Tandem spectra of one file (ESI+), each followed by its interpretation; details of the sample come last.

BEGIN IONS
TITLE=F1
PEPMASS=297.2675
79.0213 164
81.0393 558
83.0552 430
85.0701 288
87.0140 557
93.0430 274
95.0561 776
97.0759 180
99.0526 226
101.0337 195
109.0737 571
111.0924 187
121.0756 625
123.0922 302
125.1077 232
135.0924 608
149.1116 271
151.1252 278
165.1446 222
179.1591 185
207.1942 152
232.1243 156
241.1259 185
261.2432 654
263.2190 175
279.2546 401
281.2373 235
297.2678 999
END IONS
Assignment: Losses from the precursor: H2O to 279.2546. Low-mass fragments fit 111.0924 C6H11N2+, 97.0759 C5H9N2+. RT = 6.4 min

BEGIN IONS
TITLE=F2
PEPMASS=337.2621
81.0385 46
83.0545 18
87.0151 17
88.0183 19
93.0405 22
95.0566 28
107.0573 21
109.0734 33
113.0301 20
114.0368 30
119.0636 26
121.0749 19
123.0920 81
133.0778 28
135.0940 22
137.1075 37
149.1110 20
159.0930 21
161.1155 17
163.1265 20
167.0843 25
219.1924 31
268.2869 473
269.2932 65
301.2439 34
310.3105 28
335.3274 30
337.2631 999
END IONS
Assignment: Low-mass fragments fit 137.1075 C8H13N2+, 123.0920 C7H11N2+. RT = 6.4 min

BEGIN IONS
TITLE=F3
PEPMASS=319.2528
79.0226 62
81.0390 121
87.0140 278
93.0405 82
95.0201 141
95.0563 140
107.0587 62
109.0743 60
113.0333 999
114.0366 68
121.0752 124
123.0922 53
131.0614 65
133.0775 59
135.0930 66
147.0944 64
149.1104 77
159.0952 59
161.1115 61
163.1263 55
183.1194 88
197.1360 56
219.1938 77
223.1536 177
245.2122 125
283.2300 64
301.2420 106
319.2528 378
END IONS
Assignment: Not annotated. RT = 6.4 min

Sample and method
Sample origin: Homo sapiens
Mass spectrometer: maXis
Treatment: storage in 95% ethanol
Material: feces on swab
Title: 20200205 FecalKit LCMS Evaluation
